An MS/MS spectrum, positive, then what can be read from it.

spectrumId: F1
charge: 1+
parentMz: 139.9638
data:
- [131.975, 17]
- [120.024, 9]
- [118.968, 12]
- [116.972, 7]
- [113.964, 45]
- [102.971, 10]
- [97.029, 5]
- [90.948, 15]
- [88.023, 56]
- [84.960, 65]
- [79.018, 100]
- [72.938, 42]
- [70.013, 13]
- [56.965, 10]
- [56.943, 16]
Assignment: Likely inorganic or metal-containing ion. This scan alone may not settle the call. Confidence 0.78. tR 8.4 min.

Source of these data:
Organism: Mus musculus
Mass spectrometer: Q Exactive
Preparation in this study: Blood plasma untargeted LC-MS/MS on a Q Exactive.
Material: blood plasma
Time: 10 weeks
Data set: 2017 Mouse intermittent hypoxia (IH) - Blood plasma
Tags: intermittent hypoxia, Blood plasma
